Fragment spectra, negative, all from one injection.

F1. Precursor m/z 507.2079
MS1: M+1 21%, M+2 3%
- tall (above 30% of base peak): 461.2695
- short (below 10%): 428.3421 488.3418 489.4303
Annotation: Tentative composition C22H35O13-. A better scan would help confirm this. Some main peaks are unassigned, so the spectrum may be mixed. RT 41.3 min. CE 35.

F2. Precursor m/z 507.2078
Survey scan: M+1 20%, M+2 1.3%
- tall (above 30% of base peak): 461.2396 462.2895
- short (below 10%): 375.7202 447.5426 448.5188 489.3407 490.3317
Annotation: Tentative composition C22H35O13-. A better scan would help confirm this. Some main peaks are unassigned, so the spectrum may be mixed. RT 41.0 min. CE 35.

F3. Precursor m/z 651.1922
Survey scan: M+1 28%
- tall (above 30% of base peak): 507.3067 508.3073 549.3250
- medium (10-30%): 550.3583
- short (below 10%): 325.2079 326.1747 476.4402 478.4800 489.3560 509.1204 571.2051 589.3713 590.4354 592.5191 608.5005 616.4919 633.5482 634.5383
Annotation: Tentative composition C30H35O16-. A better scan would help confirm this. Some main peaks are unassigned, so the spectrum may be mixed. RT 41.6 min. CE 35.

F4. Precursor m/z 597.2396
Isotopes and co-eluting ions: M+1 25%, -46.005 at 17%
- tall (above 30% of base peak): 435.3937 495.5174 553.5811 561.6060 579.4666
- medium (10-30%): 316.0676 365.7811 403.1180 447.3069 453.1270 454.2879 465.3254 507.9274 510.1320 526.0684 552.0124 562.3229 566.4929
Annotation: Tentative composition C25H41O16-. Some main peaks are unassigned, so the spectrum may be mixed. RT 41.4 min. CE 35.

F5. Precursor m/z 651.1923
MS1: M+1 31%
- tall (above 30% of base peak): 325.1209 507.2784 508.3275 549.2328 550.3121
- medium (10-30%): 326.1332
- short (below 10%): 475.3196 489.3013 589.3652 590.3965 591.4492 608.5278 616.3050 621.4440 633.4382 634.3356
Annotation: Tentative composition C30H35O16-. A better scan would help confirm this. Some main peaks are unassigned, so the spectrum may be mixed. RT 41.6 min. CE 35.

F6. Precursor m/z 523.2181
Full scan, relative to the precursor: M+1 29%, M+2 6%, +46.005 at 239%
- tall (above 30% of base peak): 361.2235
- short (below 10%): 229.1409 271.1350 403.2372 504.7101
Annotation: Tentative composition C26H35O11-. This ion alone may not settle the call. RT 41.4 min. CE 35.

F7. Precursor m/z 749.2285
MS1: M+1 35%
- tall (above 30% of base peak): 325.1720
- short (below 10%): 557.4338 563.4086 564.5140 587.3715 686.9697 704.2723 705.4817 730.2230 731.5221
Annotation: Ranked ion formulas (unconfirmed): C28H46O21P- 0.24. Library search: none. RT 41.6 min. CE 35.

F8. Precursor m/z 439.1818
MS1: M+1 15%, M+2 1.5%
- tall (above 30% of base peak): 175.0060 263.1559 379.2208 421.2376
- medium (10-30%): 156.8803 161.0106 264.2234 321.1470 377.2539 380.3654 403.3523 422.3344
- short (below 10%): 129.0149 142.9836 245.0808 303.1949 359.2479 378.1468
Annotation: Tentative composition C18H31O12-. A better scan would help confirm this. Some main peaks are unassigned, so the spectrum may be mixed. RT 41.0 min. CE 35.

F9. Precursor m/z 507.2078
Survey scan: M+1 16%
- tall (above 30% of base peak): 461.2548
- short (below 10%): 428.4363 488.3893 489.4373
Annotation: Tentative composition C22H35O13-. A better scan would help confirm this. Some main peaks are unassigned, so the spectrum may be mixed. RT 41.2 min. CE 35.

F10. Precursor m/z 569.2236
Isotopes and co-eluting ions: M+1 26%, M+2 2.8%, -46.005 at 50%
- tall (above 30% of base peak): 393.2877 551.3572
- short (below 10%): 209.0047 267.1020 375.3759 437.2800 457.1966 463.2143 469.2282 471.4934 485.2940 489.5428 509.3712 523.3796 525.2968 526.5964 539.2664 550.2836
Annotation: Tentative composition C27H37O13-. A better scan would help confirm this. Some main peaks are unassigned, so the spectrum may be mixed. RT 41.2 min. CE 35.

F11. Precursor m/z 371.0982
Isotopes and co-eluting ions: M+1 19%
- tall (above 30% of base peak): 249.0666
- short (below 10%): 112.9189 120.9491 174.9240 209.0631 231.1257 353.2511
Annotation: The ion is C16H19O10-. A better scan would help confirm this. Some main peaks are unassigned, so the spectrum may be mixed. RT 41.2 min. CE 35.

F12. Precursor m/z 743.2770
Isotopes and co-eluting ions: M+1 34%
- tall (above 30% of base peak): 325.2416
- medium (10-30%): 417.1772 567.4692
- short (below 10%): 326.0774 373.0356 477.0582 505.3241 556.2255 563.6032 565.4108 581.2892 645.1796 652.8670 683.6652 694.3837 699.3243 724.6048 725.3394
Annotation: Tentative composition C34H47O18-. A better scan would help confirm this. RT 41.7 min. CE 35.

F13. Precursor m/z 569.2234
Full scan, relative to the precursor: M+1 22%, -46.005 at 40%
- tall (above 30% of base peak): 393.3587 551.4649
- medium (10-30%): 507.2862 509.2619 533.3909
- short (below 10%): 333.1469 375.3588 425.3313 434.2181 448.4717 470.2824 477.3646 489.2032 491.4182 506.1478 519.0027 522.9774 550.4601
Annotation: Tentative composition C27H37O13-. A better scan would help confirm this. Some main peaks are unassigned, so the spectrum may be mixed. RT 41.3 min. CE 35.

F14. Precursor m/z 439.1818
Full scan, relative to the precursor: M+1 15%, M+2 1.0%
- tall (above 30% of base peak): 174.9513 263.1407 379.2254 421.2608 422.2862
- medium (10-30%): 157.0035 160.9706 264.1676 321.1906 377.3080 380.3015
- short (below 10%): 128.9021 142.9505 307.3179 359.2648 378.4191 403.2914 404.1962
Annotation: Tentative composition C18H31O12-. A better scan would help confirm this. Some main peaks are unassigned, so the spectrum may be mixed. RT 41.0 min. CE 35.

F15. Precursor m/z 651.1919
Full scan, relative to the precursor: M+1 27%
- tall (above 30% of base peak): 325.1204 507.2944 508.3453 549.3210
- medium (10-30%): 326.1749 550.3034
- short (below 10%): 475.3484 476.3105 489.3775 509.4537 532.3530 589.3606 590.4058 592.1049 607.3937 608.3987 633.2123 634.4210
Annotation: Tentative composition C30H35O16-. A better scan would help confirm this. Some main peaks are unassigned, so the spectrum may be mixed. RT 41.6 min. CE 35.

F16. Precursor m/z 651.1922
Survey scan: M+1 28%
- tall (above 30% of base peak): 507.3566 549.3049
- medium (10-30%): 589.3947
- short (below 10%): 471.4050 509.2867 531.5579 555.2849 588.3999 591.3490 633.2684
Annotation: Tentative composition C30H35O16-. A better scan would help confirm this. Some main peaks are unassigned, so the spectrum may be mixed. RT 41.6 min. CE 35.

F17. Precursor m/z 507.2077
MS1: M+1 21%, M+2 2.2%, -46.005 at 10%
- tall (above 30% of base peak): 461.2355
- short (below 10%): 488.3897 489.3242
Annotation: Tentative composition C22H35O13-. A better scan would help confirm this. Some main peaks are unassigned, so the spectrum may be mixed. RT 41.3 min. CE 35.

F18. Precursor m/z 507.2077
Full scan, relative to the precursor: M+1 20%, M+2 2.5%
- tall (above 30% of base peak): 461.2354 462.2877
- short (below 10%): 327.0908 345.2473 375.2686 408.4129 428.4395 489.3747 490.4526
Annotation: Tentative composition C22H35O13-. A better scan would help confirm this. Some main peaks are unassigned, so the spectrum may be mixed. RT 40.9 min. CE 35.

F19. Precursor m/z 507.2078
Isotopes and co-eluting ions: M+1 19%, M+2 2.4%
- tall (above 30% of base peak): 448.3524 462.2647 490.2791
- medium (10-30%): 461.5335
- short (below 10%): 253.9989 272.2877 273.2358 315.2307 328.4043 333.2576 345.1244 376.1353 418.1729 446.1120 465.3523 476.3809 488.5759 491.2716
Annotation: Tentative composition C22H35O13-. This ion alone may not settle the call. Some main peaks are unassigned, so the spectrum may be mixed. RT 40.9 min. CE 35.

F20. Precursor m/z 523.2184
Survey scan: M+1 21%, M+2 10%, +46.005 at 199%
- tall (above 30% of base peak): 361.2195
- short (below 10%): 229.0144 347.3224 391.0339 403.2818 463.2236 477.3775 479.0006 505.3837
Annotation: Tentative composition C26H35O11-. This ion alone may not settle the call. RT 41.4 min. CE 35.

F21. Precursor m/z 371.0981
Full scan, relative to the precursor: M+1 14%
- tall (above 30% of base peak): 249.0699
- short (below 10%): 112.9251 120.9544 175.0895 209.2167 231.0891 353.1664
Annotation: The ion is C16H19O10-. A better scan would help confirm this. Some main peaks are unassigned, so the spectrum may be mixed. RT 41.2 min. CE 35.

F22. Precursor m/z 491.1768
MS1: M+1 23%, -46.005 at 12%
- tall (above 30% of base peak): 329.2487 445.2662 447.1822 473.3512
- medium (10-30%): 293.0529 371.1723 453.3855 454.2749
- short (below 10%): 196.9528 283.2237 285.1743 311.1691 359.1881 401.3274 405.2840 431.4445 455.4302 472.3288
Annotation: Tentative composition C21H31O13-. Some main peaks are unassigned, so the spectrum may be mixed. RT 41.4 min. CE 35.

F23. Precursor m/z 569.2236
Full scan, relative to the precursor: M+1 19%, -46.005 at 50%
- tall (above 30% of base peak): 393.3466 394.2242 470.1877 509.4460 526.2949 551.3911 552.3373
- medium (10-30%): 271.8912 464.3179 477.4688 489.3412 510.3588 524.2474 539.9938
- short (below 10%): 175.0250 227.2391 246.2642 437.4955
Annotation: Tentative composition C27H37O13-. A better scan would help confirm this. Some main peaks are unassigned, so the spectrum may be mixed. RT 41.4 min. CE 35.

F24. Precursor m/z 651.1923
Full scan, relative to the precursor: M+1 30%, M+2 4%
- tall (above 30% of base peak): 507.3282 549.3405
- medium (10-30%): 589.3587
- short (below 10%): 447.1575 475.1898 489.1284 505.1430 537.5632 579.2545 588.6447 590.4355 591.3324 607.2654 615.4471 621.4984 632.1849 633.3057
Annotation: Tentative composition C30H35O16-. Some main peaks are unassigned, so the spectrum may be mixed. RT 41.5 min. CE 35.

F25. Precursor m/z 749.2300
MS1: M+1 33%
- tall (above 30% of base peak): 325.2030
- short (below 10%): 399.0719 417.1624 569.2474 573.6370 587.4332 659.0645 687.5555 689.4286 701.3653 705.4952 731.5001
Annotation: Ranked ion formulas (unconfirmed): C35H41O18- 0.84. The first would be C35H42O18 as [M-H]-. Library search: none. RT 41.7 min. CE 35.

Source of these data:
Listed for the study as a whole: Petroselinum crispum, blank sample
MS platform: LTQ-FT (Thermo Fisher Scientific)
This injection: tissue: shoot; cultivar: Paramount; organism: Petroselinum crispum; treatment: cultivation shelf grown
Data set: LC-MS analysis of parsley
